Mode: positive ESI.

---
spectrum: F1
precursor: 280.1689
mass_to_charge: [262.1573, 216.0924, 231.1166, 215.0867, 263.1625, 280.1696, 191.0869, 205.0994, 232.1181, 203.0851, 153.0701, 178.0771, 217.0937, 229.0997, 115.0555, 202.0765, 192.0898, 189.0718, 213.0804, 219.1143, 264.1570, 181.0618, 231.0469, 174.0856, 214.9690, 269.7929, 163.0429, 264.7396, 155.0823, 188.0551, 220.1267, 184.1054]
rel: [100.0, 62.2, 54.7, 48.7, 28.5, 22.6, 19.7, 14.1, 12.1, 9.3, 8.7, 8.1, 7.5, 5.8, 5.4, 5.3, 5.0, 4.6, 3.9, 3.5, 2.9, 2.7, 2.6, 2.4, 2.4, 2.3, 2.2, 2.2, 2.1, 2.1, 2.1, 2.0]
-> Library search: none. Ranked ion formulas (unconfirmed): C19H22NO+ 0.98. Top candidate: [M+H]+ of C19H21NO. Under C19H22NO+: peaks explained: 262.1573 C19H20N+, 231.1166 C18H15+, 203.0851 C16H11+, 153.0701 C12H9+. Mass differences fit H2O to 262.1573. RT = 3.3 min

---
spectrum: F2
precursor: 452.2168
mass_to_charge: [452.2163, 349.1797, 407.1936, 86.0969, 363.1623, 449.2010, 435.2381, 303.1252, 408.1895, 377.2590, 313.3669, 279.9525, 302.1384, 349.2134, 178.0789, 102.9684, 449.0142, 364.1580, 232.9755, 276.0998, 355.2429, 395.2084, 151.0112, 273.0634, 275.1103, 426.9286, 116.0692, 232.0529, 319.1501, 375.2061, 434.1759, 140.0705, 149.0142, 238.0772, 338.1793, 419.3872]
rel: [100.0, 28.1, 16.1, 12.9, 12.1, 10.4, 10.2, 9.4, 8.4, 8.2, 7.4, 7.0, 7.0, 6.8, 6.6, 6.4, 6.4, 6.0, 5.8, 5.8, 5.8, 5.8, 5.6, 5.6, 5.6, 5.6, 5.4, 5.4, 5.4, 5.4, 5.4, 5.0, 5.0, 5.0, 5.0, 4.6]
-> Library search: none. Formula: undetermined. Mass differences fit CH3NO to 407.1936. By mass alone: 140.0705 C7H10NO2+, 86.0969 C5H12N+. RT = 2.6 min

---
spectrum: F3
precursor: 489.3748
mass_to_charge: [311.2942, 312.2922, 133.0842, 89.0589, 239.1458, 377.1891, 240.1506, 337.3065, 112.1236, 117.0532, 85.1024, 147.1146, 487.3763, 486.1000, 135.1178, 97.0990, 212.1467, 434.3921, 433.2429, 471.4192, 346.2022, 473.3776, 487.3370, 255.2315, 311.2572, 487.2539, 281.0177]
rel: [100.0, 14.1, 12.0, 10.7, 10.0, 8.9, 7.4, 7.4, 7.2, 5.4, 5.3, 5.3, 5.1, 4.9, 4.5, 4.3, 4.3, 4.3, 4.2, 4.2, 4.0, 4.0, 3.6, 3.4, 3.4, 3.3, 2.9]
annotation: ["C20H39O2+ (loss of C7H14O5)", null, null, null, null, null, null, null, null, null, null, null, null, null, null, null, null, null, null, null, null, null, null, null, null, null, null]
-> Best ion formula, uncertain: C27H53O7+. A better scan would help confirm this. Estimated probability 0.88. RT = 8.5 min

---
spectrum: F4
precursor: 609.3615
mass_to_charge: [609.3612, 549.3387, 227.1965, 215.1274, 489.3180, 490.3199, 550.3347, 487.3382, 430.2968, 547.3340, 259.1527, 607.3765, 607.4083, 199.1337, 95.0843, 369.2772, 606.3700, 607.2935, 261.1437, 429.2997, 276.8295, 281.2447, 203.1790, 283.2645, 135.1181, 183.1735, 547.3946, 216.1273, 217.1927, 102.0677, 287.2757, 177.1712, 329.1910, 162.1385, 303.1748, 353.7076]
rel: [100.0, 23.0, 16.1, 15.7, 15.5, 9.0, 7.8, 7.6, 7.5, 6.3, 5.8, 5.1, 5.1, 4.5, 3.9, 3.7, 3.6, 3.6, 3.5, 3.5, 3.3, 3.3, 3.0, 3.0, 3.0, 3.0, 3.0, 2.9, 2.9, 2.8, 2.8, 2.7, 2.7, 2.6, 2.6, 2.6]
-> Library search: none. Formula: undetermined. Mass differences fit C2H4O2 to 549.3387, C6H12O6 to 429.2997. RT = 7.0 min

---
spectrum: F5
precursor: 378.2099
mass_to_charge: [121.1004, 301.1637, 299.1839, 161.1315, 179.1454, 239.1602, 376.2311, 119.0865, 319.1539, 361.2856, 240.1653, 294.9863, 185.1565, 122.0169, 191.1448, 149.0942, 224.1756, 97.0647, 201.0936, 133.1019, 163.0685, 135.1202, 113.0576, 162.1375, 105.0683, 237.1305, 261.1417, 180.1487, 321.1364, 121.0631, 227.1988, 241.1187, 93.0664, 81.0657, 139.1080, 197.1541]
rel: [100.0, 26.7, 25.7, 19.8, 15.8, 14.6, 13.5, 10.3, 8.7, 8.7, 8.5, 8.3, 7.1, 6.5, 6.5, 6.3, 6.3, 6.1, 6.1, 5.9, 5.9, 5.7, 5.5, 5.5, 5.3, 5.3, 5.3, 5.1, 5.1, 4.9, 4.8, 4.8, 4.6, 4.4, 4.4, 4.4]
annotation: ["C9H13+", "C15H25O6+ (loss of C2H7NO2)", "C16H27O5+ (loss of CH5NO3)", "C12H17+", null, null, null, null, null, null, null, null, null, null, null, null, null, "C6H9O+", null, "C10H13+", null, null, null, null, null, null, null, null, null, null, "C14H27O2+ (loss of C3H5NO6)", null, null, null, null, "C12H21O2+ (loss of C5H11NO6)"]
-> Best ion formula, uncertain: C17H32NO8+. A better scan would help confirm this. Estimated probability 0.81. RT = 4.6 min.
Candidates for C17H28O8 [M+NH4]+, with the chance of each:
C=CC(C)(CCC=C(C)C(=O)OC)OC1OC(CO)C(O)C(O)C1O (0.10)
something else (0.90)

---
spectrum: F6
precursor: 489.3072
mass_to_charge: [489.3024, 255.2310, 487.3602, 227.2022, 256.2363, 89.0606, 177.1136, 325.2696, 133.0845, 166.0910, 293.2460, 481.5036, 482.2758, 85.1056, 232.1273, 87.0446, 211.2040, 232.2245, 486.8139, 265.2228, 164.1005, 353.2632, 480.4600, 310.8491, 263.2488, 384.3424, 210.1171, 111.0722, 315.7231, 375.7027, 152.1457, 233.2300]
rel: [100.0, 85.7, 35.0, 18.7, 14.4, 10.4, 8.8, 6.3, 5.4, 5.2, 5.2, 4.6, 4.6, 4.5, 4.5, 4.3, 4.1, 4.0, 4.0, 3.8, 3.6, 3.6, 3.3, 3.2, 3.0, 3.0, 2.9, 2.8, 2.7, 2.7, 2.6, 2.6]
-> Best ion formula, uncertain: C25H45O9+. This spectrum alone may not be enough to confirm it. RT = 6.7 min

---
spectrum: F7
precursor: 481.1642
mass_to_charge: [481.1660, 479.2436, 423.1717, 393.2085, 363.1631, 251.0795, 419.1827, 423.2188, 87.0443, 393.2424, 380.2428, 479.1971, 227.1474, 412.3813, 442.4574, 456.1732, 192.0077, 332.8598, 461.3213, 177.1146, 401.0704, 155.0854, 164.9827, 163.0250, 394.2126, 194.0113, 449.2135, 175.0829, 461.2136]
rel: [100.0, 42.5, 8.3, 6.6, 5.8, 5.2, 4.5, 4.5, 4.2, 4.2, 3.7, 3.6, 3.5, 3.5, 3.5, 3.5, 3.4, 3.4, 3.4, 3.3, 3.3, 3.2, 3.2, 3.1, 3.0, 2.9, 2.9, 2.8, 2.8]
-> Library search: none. Formula: undetermined. By mass alone: 155.0854 C12H11+, 87.0443 C4H7O2+. RT = 2.7 min

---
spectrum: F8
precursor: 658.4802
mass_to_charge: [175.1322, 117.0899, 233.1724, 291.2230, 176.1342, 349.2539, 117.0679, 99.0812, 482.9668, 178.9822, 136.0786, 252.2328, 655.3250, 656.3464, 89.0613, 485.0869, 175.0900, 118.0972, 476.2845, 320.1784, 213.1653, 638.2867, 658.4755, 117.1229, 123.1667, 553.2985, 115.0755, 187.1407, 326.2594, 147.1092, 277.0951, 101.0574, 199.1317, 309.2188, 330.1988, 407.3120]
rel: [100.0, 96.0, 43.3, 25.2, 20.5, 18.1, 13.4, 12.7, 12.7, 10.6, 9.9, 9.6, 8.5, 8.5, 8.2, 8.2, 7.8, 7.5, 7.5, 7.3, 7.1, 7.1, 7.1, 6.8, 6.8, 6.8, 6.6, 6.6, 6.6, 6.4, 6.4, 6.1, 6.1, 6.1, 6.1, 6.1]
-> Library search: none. Formula: undetermined. By mass alone: 118.0972 C4H12N3O+, 115.0755 C6H11O2+, 99.0812 C6H11O+. RT = 5.2 min

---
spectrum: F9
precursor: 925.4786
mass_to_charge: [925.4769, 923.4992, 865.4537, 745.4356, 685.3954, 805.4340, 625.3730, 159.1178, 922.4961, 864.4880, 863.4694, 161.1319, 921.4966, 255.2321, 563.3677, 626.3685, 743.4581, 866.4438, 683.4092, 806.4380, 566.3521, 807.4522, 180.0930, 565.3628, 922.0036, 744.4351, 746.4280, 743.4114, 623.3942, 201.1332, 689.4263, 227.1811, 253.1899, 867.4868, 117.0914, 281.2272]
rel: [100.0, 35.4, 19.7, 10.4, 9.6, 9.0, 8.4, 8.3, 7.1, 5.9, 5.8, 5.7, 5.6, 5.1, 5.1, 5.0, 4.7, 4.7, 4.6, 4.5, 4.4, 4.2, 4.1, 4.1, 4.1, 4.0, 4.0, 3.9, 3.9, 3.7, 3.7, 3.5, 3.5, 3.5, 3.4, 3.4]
annotation: ["precursor", null, "C43H70NaO16+ (loss of C2H4O2)", null, null, null, null, null, null, null, "C44H72NaO15+ (loss of CH2O3)", "C12H17+", null, "C16H31O2+", "C34H52NaO5+", "C33H54O11+•", null, null, "C38H60NaO9+", null, null, null, "C14H12+•", null, null, null, null, null, null, null, null, null, null, null, "C6H13O2+", "C21H29+"]
-> Best ion formula, uncertain: C45H74NaO18+. A better scan would help confirm this. Estimated probability 0.81. RT = 6.7 min

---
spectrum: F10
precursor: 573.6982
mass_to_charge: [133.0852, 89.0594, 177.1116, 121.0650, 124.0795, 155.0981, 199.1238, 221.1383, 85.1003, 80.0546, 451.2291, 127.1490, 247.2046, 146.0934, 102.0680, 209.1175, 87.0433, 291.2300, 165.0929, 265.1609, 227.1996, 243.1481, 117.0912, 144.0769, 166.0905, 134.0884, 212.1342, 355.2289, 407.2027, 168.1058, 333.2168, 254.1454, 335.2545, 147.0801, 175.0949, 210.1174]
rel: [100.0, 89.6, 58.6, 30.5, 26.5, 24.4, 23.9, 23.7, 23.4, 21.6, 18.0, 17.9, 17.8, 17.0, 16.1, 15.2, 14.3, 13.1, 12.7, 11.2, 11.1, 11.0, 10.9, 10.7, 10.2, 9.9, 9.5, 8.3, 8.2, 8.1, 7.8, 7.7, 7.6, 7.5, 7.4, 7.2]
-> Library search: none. Formula: undetermined. By mass alone: 121.0650 C8H9O+, 117.0912 C6H13O2+, 89.0594 C4H9O2+, 87.0433 C4H7O2+, 85.1003 C6H13+. RT = 6.1 min

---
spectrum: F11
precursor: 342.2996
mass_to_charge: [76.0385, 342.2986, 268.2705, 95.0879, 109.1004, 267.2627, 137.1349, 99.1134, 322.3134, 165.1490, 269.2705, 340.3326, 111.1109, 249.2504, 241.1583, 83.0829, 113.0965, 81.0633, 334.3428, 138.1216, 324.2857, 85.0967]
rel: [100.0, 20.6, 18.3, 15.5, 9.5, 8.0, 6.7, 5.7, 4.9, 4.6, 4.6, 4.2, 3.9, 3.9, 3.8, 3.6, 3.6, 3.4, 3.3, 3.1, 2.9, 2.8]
annotation: ["C2H6NO2+", "precursor", null, null, "C8H13+", null, null, null, null, null, null, null, null, null, null, null, null, null, null, null, null, null]
-> Tentatively N-octadecanoyl-glycine, CCCCCCCCCCCCCCCCCC(=O)NCC(=O)O or a related isomer (C20H39NO3, [M+H]+). Likely class: Carboxylic acids and derivatives. A better scan would help confirm this. Estimated probability 0.53. RT = 7.4 min.
Candidates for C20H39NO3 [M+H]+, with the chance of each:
N-octadecanoyl-glycine, CCCCCCCCCCCCCCCCCC(=O)NCC(=O)O (0.27)
something else (0.73)

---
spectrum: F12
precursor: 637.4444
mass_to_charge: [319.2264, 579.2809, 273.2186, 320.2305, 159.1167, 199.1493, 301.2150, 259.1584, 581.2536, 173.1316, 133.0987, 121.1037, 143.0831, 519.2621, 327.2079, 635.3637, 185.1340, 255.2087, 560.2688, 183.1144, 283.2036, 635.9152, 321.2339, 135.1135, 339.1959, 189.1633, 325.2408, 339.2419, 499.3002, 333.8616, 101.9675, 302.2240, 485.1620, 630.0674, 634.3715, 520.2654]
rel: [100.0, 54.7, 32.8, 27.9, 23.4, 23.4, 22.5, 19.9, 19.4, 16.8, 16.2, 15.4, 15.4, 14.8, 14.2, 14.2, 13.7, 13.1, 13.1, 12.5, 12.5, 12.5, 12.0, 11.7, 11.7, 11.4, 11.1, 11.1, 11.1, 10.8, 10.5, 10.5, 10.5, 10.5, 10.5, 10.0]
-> Best ion formula, uncertain: C40H61O6+. Much of the strong signal is not assigned to this ion. RT = 5.3 min

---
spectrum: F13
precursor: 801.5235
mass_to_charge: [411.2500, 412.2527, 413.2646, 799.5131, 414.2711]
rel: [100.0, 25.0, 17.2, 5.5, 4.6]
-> Best ion formula, uncertain: C48H72NaO8+. The selected precursor is its M+2 isotope peak. Estimated probability 0.84. RT = 5.1 min

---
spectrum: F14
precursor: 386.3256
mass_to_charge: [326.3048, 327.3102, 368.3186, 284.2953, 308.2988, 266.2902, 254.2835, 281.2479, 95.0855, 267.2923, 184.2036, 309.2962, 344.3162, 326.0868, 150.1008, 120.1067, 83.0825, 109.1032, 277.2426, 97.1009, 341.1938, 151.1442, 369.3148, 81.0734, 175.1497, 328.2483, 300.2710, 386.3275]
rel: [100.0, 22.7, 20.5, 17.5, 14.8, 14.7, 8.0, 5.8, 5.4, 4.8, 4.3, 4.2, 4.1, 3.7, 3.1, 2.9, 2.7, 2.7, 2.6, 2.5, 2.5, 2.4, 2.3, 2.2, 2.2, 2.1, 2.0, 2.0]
annotation: ["C20H40NO2+ (loss of C2H4O2)", null, null, "C18H38NO+ (loss of C4H6O3)", null, null, "C17H36N+ (loss of C5H8O4)", "C18H33O2+ (loss of C4H11NO2)", "C7H11+", null, null, null, "C20H42NO3+ (loss of C2H2O)", null, null, null, null, null, null, null, null, null, null, null, null, null, null, "precursor"]
-> Best ion formula, uncertain: C22H44NO4+. A better scan would help confirm this. Estimated probability 0.87. RT = 7.1 min

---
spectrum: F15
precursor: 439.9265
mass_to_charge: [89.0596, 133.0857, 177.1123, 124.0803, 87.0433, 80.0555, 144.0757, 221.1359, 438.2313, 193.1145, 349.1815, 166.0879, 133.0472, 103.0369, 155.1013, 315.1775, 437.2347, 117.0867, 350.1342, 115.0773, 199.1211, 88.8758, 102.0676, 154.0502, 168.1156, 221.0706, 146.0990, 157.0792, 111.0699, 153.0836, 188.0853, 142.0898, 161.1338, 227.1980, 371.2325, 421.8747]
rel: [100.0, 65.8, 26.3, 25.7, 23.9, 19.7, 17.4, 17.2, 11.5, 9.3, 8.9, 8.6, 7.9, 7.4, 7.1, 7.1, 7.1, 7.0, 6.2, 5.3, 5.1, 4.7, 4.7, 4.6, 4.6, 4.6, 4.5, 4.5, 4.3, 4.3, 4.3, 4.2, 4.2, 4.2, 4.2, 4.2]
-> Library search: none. Formula: undetermined. By mass alone: 144.0757 C5H10N3O2+, 89.0596 C4H9O2+, 87.0433 C4H7O2+. RT = 3.7 min

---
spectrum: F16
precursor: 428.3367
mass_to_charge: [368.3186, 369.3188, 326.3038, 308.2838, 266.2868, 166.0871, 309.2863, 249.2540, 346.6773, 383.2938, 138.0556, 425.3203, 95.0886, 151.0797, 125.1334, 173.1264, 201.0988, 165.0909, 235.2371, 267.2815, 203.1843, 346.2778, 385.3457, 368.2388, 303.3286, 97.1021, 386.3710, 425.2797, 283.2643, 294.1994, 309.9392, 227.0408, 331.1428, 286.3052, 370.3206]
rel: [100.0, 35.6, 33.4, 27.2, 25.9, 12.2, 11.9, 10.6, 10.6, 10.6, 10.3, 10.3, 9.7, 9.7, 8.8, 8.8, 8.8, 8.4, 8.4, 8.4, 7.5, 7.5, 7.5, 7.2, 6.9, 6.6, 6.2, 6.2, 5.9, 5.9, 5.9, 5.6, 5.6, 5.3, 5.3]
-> Best ion formula, uncertain: C24H46NO5+. RT = 7.6 min

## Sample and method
Organism: Homo sapiens
MS platform: maXis impact HD
Run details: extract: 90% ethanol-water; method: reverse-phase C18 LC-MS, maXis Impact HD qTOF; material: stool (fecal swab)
Study: American Gut Phase 1 - Metabolomics
